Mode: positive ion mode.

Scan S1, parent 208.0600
208.0592 | 12 = precursor
190.0509 | 22 = C10H8NO3+
163.0553 | 11
162.0543 | 100 = C9H8NO2+
144.0428 | 5
Call: C10H10NO4+; most likely C10H9NO4 as [M+H]+. No structure assigned. A better scan would help confirm this. tR 92 s.

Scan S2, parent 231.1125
231.1120 | 95 = precursor
215.0900 | 17
214.0878 | 67
188.0716 | 38 = C11H10NO2+
168.0800 | 28 = C12H10N+
159.0990 | 19
158.0961 | 100 = C11H12N+
157.0883 | 11 = C11H11N+•
143.0727 | 22 = C10H9N+•
130.0656 | 14 = C9H8N+ indolylmethyl (quinolinium)
Call: Likely Tetrahydroharman-3-carboxylic acid, CC1NC(C(=O)O)Cc2c1[nH]c1ccccc21 (C13H14N2O2, [M+H]+). Likely class: Harmala alkaloids. tR 106 s.
Candidates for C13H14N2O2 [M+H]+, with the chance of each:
Tetrahydroharman-3-carboxylic acid, CC1NC(C(=O)O)Cc2c1[nH]c1ccccc21 73%
other 27%

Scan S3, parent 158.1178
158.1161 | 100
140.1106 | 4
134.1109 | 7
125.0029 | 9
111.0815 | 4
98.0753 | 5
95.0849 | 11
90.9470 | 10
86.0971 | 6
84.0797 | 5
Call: C8H16NO2+; most likely C8H15NO2 as [M+H]+. No structure assigned. tR 125 s.

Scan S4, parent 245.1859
245.1846 | 100 = precursor
215.1289 | 7
207.1392 | 5
199.1807 | 13 = C11H23N2O+
166.0905 | 5
163.0354 | 10
132.1033 | 8
98.9748 | 6
86.0954 | 67 = C5H12N+
81.0724 | 7
Call: Tentatively H-Leu-Ile-OH, CCC(C)C(NC(=O)C(N)CC(C)C)C(=O)O or a related isomer (C12H24N2O3, [M+H]+). Likely class: Carboxylic acids and derivatives. tR 128 s.
Candidates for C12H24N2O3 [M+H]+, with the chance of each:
Leucylleucine, CC(C)CC(N)C(=O)NC(CC(C)C)C(=O)O 17%
H-Leu-Ile-OH, CCC(C)C(NC(=O)C(N)CC(C)C)C(=O)O 16%
Isoleucylisoleucine, CCC(C)C(N)C(=O)NC(C(=O)O)C(C)CC 5%
H-Ile-Leu-OH, CCC(C)C(N)C(=O)NC(CC(C)C)C(=O)O 5%
other 57%

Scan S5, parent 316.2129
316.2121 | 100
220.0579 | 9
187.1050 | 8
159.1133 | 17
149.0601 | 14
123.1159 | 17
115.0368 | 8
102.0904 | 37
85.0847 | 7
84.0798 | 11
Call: Composition C16H30NO5+; not identified further. A better scan would help confirm this. tR 131 s.

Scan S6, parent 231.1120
231.1134 | 32 = precursor
214.0872 | 76 = C13H12NO2+
188.0678 | 31
158.0957 | 100 = C11H12N+
156.0839 | 9
154.0653 | 14 = C11H8N+
143.0749 | 13
142.0651 | 8 = C10H8N+
130.0952 | 8
130.0634 | 30
Call: Likely Tetrahydroharman-3-carboxylic acid, CC1NC(C(=O)O)Cc2c1[nH]c1ccccc21 (C13H14N2O2, [M+H]+). Likely class: Harmala alkaloids. A better scan would help confirm this. tR 133 s.
Candidates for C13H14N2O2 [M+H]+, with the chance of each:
Tetrahydroharman-3-carboxylic acid, CC1NC(C(=O)O)Cc2c1[nH]c1ccccc21 80%
other 20%

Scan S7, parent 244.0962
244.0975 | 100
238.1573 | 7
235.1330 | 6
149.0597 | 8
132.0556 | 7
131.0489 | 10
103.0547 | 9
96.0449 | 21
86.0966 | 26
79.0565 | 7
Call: C14H14NO3+; most likely C14H13NO3 as [M+H]+. No structure assigned. tR 134 s.

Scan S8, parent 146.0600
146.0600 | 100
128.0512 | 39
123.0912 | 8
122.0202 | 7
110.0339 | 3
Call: Composition C9H8NO+; not identified further. Possibly formed in the source. tR 139 s.

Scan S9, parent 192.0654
192.0643 | 34 = precursor
175.0614 | 3
174.0549 | 24 = C10H8NO2+
147.0657 | 4
146.0589 | 100 = C9H8NO+
132.0428 | 8
128.0524 | 5
Call: Likely (2-oxo-2,3-dihydro-1H-indol-3-yl)acetic acid, O=C(O)CC1C(O)=Nc2ccccc21 (C10H9NO3, [M+H]+). Likely class: Indoles and derivatives. A better scan would help confirm this. tR 139 s.
Candidates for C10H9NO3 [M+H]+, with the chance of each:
(2-oxo-2,3-dihydro-1H-indol-3-yl)acetic acid, O=C(O)CC1C(O)=Nc2ccccc21 73%
4-hydroxy-1,2-dihydroquinoline-2-carboxylic acid, O=C(O)C1C=C(O)c2ccccc2N1 3%
other 24%

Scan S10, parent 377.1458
377.1439 | 100 = precursor
359.1656 | 9
243.0885 | 55
216.0736 | 22 = C8H12N2O5+•
190.0730 | 10 = C10H10N2O2+•
184.0774 | 9
172.0912 | 17
145.0772 | 11
120.0801 | 18 = C8H10N+
86.0951 | 10
Call: [M+H]+ of C17H20N4O6; best candidate, uncertain: Riboflavin, Cc1cc2nc3c(=O)[nH]c(=O)nc-3n(CC(O)C(O)C(O)CO)c2cc1C. Likely class: Pteridines and derivatives. tR 143 s.
Candidates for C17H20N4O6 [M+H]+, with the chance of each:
Riboflavin, Cc1cc2nc3c(=O)[nH]c(=O)nc-3n(CC(O)C(O)C(O)CO)c2cc1C 58%
Cc1ccc2c(nc3c(=O)[nH]c(=O)nc-3n2CC(O)C(O)C(O)CO)c1C 15%
Cc1ccc2nc3c(=O)[nH]c(=O)nc-3n(CC(O)C(O)C(O)CO)c2c1C 3%
other 24%

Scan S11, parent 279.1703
259.0690 | 16
256.0686 | 12
189.1017 | 13 = C11H13N2O+
162.0879 | 10
146.0612 | 17
123.0420 | 10
120.0803 | 100 = C8H10N+
115.0562 | 14
91.0604 | 14
86.0946 | 16
Call: C15H23N2O3+; most likely C15H22N2O3 as [M+H]+. No structure assigned. tR 143 s.

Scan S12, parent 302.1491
302.1462 | 21 = precursor
285.1214 | 39 = C16H17N2O3+
170.0643 | 14
160.0990 | 14 = C10H12N2+•
159.0913 | 100 = C10H11N2+
144.1022 | 16 = C7H14NO2+
142.0647 | 16 = C10H8N+
132.0848 | 20
130.0614 | 19 = C4H8N3O2+
116.0671 | 15
Call: Tentatively trp-pro, NC(Cc1c[nH]c2ccccc12)C(=O)N1CCCC1C(=O)O or a related isomer (C16H19N3O3, [M+H]+). tR 143 s.
Candidates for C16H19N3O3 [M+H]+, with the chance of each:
trp-pro, NC(Cc1c[nH]c2ccccc12)C(=O)N1CCCC1C(=O)O 47%
NC(Cc1cc2ccccc2[nH]1)C(=O)N1CCCC1C(=O)O 4%
COC(=O)C1(NC(=O)C(N)Cc2c[nH]c3ccccc23)CC1 4%
other 45%

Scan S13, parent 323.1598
246.1079 | 10
181.0967 | 18 = C9H13N2O2+
172.0949 | 10
163.0809 | 10
151.0567 | 11
136.0762 | 17 = C8H10NO+
126.0928 | 10
125.0709 | 11 = C6H9N2O+
124.0748 | 100 = C7H10NO+
122.0580 | 13
Call: Best ion formula, uncertain: C16H23N2O5+. tR 146 s.
Candidates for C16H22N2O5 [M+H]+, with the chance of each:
CNC(=O)c1ccc(OC)c(NC(=O)CC(C)(C)CC(=O)O)c1 10%
other 90%

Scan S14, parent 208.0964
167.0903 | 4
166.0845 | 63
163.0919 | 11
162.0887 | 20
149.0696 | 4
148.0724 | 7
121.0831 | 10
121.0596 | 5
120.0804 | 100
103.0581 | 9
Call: Composition C11H14NO3+; not identified further. A better scan would help confirm this. tR 150 s.

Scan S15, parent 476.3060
476.3004 | 22 = precursor
460.2889 | 20
459.2813 | 70 = C20H43O11+
267.1564 | 12
240.0931 | 11
221.1361 | 19
177.1146 | 63 = C11H15NO+•
133.0859 | 100 = C6H13O3+
90.0664 | 13
89.0601 | 92 = C4H9O2+
Call: Best ion formula, uncertain: C20H46NO11+. tR 150 s.

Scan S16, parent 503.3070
501.2420 | 7
226.1266 | 7
221.1475 | 8
213.0643 | 5
177.1104 | 42
164.0635 | 5
133.0860 | 100 = C6H13O3+ from *CCOCCOCCO
90.0608 | 11
89.0593 | 91 = C4H9O2+ from *CCOCCO
86.0975 | 10
Call: Likely undecaethylene glycol, OCCOCCOCCOCCOCCOCCOCCOCCOCCOCCOCCO (C22H46O12, [M+H]+). Likely class: Organooxygen compounds. tR 152 s.
Candidates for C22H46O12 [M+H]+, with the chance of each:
undecaethylene glycol, OCCOCCOCCOCCOCCOCCOCCOCCOCCOCCOCCO 85%
other 15%

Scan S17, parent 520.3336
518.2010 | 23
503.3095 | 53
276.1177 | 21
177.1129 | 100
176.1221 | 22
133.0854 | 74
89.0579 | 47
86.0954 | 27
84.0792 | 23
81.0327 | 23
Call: Composition C22H50NO12+; not identified further. A better scan would help confirm this. tR 153 s.

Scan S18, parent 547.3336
547.3278 | 15 = precursor
402.1289 | 8
278.1441 | 7
221.1386 | 9 = C10H21O5+ from *CCOCCOCCOCCOCCO
177.1123 | 36 = C8H17O4+ from *CCOCCOCCOCCO
133.0854 | 86 = C6H13O3+ from *CCOCCOCCO
129.0835 | 7
107.0686 | 8
89.0592 | 100 = C4H9O2+ from *CCOCCO
87.0439 | 18 = C4H7O2+
Call: Likely dodecaethylene glycol, OCCOCCOCCOCCOCCOCCOCCOCCOCCOCCOCCOCCO (C24H50O13, [M+H]+). Likely class: Organooxygen compounds. tR 154 s.
Candidates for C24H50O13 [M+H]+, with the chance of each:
dodecaethylene glycol, OCCOCCOCCOCCOCCOCCOCCOCCOCCOCCOCCOCCO 81%
OCCOCCOCCOCCOCCOCCCCOCCOCCOCCOCCOCCOO 6%
other 13%

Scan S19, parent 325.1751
323.1942 | 6
200.0906 | 17 = C9H14NO4+
183.0627 | 6
182.0805 | 20 = C9H12NO3+
165.0516 | 8
164.0692 | 7
137.0580 | 7
136.0747 | 11 = C8H10NO+
126.0906 | 100 = C7H12NO+
83.0850 | 18 = C6H11+
Call: Best ion formula, uncertain: C16H25N2O5+. tR 154 s.

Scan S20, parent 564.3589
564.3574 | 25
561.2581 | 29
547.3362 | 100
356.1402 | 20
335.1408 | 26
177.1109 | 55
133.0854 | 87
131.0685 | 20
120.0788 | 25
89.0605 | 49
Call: Best ion formula, uncertain: C24H54NO13+. tR 154 s.

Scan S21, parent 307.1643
291.1719 | 71
182.0809 | 62 = C9H12NO3+
170.0739 | 19
165.0730 | 26
164.0697 | 100 = C9H10NO2+
152.0629 | 20 = C12H8+•
138.0911 | 90 = C8H12NO+
136.0713 | 40
126.0921 | 73 = C7H12NO+
96.0773 | 18
Call: Best ion formula, uncertain: C16H23N2O4+. A better scan would help confirm this. tR 158 s.

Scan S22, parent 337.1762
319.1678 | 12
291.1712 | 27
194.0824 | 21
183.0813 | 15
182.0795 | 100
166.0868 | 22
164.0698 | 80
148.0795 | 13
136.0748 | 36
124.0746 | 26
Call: Best ion formula, uncertain: C17H25N2O5+. A better scan would help confirm this. tR 159 s.

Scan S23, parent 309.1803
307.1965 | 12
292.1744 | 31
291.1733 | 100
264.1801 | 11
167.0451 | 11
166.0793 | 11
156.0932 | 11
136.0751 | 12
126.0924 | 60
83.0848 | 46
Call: Composition C16H25N2O4+; not identified further. A better scan would help confirm this. tR 161 s.

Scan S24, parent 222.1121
212.1424 | 8
204.1003 | 14 = C12H14NO2+
198.0555 | 8
176.1073 | 29 = C11H14NO+
167.0871 | 22
166.0867 | 100 = C9H12NO2+
142.0527 | 9
120.0797 | 45 = C8H10N+
117.0693 | 11 = C9H9+
90.0540 | 8 = C3H8NO2+
Call: C12H16NO3+; most likely C12H15NO3 as [M+H]+. No structure assigned. tR 162 s.

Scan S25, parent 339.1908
337.1158 | 22
205.0670 | 12
182.0815 | 100 = C9H12NO3+
169.0896 | 11
164.1496 | 12
164.0692 | 95
136.0751 | 70 = C8H10NO+
126.0898 | 12
124.0777 | 11
120.0806 | 14 = C8H10N+
Call: Best ion formula, uncertain: C17H27N2O5+. A better scan would help confirm this. tR 165 s.

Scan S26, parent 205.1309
205.1312 | 100 = precursor
196.1300 | 5
179.1237 | 2
178.1197 | 40 = C9H17NNaO+
167.0673 | 1
159.1157 | 1
149.1026 | 1
144.1276 | 1
Call: Composition C10H18N2NaO+; not identified further. A better scan would help confirm this. tR 168 s.

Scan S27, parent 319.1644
258.1129 | 33 = C15H16NO3+
194.0802 | 48 = C10H12NO3+
178.0849 | 46 = C10H12NO2+
168.1003 | 60
166.0860 | 79 = C9H12NO2+
150.0905 | 43 = C9H12NO+
148.0739 | 100
136.0743 | 33
126.0904 | 43 = C7H12NO+
108.0815 | 45 = C7H10N+
Call: C17H23N2O4+; most likely C17H22N2O4 as [M+H]+. No structure assigned. tR 168 s.

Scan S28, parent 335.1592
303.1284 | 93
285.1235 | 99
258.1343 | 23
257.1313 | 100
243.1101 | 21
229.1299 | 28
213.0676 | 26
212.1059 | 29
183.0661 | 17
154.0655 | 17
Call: Best ion formula, uncertain: C17H23N2O5+. A better scan would help confirm this. tR 169 s.

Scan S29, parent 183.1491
183.1514 | 39
165.0622 | 9
164.0686 | 18
156.1381 | 100 = C9H18NO+
138.0908 | 7 = C8H12NO+
136.0761 | 76
128.9861 | 6
122.0662 | 10
108.0801 | 6 = C7H10N+
85.0657 | 9 = C5H9O+
Call: Best ion formula, uncertain: C10H19N2O+. tR 170 s.

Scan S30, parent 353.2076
183.0825 | 13
182.0807 | 100 = C9H12NO3+
164.0706 | 94 = C9H10NO2+
137.0759 | 9
136.0752 | 58 = C8H10NO+
127.0934 | 4
126.0897 | 5
124.0752 | 12 = C7H10NO+
93.0701 | 5 = C7H9+
83.0862 | 5 = C6H11+
Call: Best ion formula, uncertain: C18H29N2O5+. tR 170 s.
